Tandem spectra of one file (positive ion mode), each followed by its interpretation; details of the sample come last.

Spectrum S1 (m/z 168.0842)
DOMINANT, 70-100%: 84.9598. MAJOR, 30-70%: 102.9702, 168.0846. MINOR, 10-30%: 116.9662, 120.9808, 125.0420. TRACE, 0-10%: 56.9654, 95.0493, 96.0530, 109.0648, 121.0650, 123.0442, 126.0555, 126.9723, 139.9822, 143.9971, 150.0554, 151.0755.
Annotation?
Not annotated. It comes off at 51 s.

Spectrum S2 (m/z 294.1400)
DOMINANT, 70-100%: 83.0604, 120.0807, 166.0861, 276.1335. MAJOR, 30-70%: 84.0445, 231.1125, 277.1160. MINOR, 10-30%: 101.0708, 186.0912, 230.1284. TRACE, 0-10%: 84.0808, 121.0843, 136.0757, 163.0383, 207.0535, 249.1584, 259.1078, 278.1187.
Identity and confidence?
Fragments with one fitting formula: 101.0708 C4H9N2O+, 84.0445 C4H6NO+, 83.0604 C4H7N2+. It comes off at 47 s.

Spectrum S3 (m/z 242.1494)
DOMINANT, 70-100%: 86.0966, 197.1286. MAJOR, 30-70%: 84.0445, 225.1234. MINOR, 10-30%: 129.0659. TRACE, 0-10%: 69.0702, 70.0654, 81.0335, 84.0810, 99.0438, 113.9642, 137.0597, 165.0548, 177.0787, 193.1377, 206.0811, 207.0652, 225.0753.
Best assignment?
[M+H]+ of C11H19N3O3; a weak lead is CC(C)CC1NC(=O)C(CCC(N)=O)NC1=O or something close to it. It comes off at 59 s.
Ranked candidates for C11H19N3O3 [M+H]+: 0.61 CC(C)CC1NC(=O)C(CCC(N)=O)NC1=O; 0.03 3-(5-butan-2-yl-3,6-dioxopiperazin-2-yl)propanamide, CCC(C)C1NC(=O)C(CCC(N)=O)NC1=O (in silico); 0.36 other
Assigned peaks: 69.0702: C5H9+; 70.0654: C4H8N+; 84.0445: C4H6NO+; 84.0810: C5H10N+; 86.0966: C5H12N+; 129.0659: C5H9N2O2+; 137.0597: C8H9O2+; 197.1286: C10H17N2O2+; 225.1234: C11H17N2O3+

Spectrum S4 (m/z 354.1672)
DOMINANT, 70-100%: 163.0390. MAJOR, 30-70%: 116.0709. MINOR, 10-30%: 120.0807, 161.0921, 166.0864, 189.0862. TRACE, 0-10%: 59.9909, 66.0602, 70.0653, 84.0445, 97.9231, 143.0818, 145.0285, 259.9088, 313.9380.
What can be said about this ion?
Ion C16H29KNO5+, likely [M+K]+ of C16H29NO5; structure open. Another ion of the same compound would help confirm this. It comes off at 65 s.
Assigned peaks: 70.0653: C4H8N+; 84.0445: C4H6NO+; 116.0709: C5H10NO2+; 120.0807: C8H10N+; 145.0285: C9H5O2+; 163.0390: C9H7O3+; 166.0864: C9H12NO2+

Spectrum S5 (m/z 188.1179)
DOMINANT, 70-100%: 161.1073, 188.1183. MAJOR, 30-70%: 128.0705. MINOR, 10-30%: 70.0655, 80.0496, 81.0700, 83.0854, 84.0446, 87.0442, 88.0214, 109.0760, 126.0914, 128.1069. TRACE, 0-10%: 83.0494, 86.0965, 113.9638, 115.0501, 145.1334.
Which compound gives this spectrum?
Ion C11H14N3+, likely [M+H]+ of C11H13N3; structure open. It comes off at 42 s.
Ranked candidates for C11H13N3 [M+H]+: 0.14 2-methyl-1-pyrazin-2-ylcyclopentane-1-carbonitrile, CC1CCCC1(C#N)c1cnccn1; 0.13 1-methyl-5-pyridin-3-ylpyrrolidine-2-carbonitrile, CN1C(C#N)CCC1c1cccnc1; 0.08 2-pyridin-4-ylpiperidine-2-carbonitrile, N#CC1(c2ccncc2)CCCCN1; 0.65 other
Assigned peaks: 70.0655: C4H8N+; 80.0496: C5H6N+; 81.0700: C6H9+; 83.0854: C6H11+; 109.0760: C6H9N2+; 161.1073: C10H13N2+; 188.1183: C11H14N3+ precursor

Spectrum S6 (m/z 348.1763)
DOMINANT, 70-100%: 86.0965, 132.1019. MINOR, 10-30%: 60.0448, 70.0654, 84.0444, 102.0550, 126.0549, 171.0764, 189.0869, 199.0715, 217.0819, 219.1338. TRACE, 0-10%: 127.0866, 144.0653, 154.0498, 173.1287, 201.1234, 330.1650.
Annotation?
[M+H]+ of C14H25N3O7; a weak lead is Ser-Glu-Ile, CCC(C)C(NC(=O)C(CCC(=O)O)NC(=O)C(N)CO)C(=O)O or something close to it. It comes off at 46 s.
Ranked candidates for C14H25N3O7 [M+H]+: 0.12 Ser-Glu-Ile, CCC(C)C(NC(=O)C(CCC(=O)O)NC(=O)C(N)CO)C(=O)O; 0.12 Ser-Glu-Leu, CC(C)CC(NC(=O)C(CCC(=O)O)NC(=O)C(N)CO)C(=O)O; 0.76 other
Assigned peaks: 60.0448: C2H6NO+; 70.0654: C4H8N+; 84.0444: C4H6NO+; 86.0965: C5H12N+; 102.0550: C4H8NO2+; 126.0549: C6H8NO2+; 127.0866: C6H11N2O+; 132.1019: C6H14NO2+; 144.0653: C6H10NO3+; 154.0498: C7H8NO3+; 171.0764: C7H11N2O3+; 173.1287: C8H17N2O2+; 189.0869: C7H13N2O4+; 199.0715: C8H11N2O4+; 201.1234: C9H17N2O3+; 217.0819: C8H13N2O5+; 219.1338: C9H19N2O4+; 330.1650: C14H24N3O6+

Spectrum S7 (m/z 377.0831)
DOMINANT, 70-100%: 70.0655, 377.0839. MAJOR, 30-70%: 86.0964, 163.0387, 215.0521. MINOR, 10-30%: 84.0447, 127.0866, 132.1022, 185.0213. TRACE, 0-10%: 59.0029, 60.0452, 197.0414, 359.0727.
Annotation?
Candidate ion formulas, none certain: C17H18ClN4O2S+ (92% of fragment height); C14H13N6O7+ (85% of fragment height). Top candidate: [M+H]+ of C17H17ClN4O2S. If C17H18ClN4O2S+: peaks explained: 359.0727 C17H16ClN4OS+, 215.0521 C13H11OS+, 197.0414 C13H9S+, 163.0387 C4H8ClN4O+, 127.0866 C6H11N2O+, 86.0964 C5H12N+, 84.0447 C4H6NO+, 70.0655 C4H8N+, 60.0452 C2H6NO+. Mass differences fit H2O to 359.0727. It comes off at 46 s.

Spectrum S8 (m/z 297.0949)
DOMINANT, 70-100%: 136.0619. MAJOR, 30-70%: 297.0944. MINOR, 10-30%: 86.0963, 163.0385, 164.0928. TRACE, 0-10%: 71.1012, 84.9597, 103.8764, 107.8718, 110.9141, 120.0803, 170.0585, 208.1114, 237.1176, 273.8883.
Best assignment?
Fragments with one fitting formula: 164.0928 C7H10N5+, 136.0619 C5H6N5+, 120.0803 C8H10N+, 86.0963 C5H12N+. It comes off at 54 s.

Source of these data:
Species: Homo sapiens
Mass spectrometer: Q Exactive
Preparation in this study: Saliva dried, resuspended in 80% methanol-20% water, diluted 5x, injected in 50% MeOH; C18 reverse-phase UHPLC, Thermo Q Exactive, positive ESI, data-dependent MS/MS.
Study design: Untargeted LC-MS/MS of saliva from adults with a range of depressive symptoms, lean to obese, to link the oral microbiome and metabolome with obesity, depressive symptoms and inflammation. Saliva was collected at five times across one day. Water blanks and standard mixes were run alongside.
Material: saliva
Extract: 80% methanol
Time: 12:00 h
Title: SEED - Saliva Dataset
Keywords: saliva, human, SEED
